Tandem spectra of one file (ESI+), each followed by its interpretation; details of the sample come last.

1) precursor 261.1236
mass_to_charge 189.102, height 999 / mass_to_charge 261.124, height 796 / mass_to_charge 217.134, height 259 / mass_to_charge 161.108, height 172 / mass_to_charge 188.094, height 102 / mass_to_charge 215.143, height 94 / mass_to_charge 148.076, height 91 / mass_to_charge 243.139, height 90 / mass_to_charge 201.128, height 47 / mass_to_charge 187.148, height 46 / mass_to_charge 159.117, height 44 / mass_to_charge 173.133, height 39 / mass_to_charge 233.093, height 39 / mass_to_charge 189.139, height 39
Precursor loses CO2 to 217.134. Likely formula C14H16N2O3 ([M+H]+, ion C14H17N2O3+). Class: Azoles. Observed at 8.5 min.

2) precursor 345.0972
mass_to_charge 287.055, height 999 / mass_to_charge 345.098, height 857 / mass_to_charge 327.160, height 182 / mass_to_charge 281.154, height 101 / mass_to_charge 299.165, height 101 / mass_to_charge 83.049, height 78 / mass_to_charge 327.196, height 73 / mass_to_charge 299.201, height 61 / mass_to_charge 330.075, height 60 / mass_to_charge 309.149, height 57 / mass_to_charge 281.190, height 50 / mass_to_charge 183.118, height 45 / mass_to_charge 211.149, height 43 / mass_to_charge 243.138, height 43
Best ion formula, uncertain: C18H17O7+. Observed at 8.7 min.

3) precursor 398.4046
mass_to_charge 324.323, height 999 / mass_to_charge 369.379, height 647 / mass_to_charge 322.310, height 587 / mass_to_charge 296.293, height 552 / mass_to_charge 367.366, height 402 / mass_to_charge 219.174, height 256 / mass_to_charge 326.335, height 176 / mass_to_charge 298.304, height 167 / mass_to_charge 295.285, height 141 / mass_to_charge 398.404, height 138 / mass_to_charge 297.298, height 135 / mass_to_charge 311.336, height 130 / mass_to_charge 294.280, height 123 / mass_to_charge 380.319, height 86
No formula scored well. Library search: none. Observed at 10.6 min.

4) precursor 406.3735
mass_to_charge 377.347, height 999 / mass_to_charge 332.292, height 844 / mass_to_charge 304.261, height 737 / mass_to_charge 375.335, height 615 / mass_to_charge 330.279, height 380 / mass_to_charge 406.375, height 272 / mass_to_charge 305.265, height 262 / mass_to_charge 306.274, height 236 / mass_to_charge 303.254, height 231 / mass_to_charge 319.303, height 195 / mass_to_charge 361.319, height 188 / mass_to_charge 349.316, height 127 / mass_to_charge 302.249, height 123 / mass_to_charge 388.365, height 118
No formula scored well. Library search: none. Observed at 9.8 min.

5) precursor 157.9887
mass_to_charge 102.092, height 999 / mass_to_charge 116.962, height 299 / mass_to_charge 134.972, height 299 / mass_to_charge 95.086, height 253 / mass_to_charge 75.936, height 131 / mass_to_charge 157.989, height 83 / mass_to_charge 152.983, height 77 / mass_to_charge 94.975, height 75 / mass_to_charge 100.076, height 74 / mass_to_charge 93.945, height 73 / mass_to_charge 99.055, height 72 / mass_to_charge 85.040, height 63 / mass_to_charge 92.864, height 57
Likely inorganic or metal-containing ion. Observed at 10.0 min.

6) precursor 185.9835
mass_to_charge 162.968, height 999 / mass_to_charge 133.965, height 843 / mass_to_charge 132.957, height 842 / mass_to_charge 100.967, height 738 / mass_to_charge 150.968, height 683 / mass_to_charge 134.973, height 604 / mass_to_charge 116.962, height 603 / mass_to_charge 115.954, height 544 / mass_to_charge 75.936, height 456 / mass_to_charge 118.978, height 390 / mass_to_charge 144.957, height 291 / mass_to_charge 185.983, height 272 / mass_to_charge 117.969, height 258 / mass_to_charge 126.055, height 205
Likely inorganic or metal-containing ion. Observed at 10.2 min.

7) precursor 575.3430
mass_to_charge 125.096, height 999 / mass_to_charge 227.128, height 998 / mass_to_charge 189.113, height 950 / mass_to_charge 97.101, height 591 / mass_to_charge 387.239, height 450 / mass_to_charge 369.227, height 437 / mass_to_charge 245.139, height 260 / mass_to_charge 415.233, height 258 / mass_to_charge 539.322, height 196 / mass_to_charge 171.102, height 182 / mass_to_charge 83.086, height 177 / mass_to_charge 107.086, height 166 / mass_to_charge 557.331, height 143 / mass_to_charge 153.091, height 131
Precursor loses 2 H2O to 539.322. Best ion formula, uncertain: C29H51O11+. Observed at 9.5 min.

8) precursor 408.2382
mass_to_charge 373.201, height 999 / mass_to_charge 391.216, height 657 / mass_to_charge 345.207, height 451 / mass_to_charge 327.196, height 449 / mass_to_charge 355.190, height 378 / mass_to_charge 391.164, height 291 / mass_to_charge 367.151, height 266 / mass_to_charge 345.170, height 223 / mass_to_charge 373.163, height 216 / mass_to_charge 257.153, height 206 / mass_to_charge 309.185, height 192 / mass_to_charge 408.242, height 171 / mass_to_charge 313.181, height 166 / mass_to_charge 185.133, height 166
Precursor loses H2O + NH3 to 373.201. Likely formula C22H30O6 ([M+NH4]+, ion C22H34NO6+). Observed at 8.3 min.

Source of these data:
Source given for the study: environmental samples
Instrument: Q Exactive
Preparation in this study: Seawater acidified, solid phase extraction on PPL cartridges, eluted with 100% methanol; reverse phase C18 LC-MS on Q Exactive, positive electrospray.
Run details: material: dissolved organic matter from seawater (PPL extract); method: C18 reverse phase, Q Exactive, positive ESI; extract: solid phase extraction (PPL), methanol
Data set: Lab ETNP 2017 and 2018
Repository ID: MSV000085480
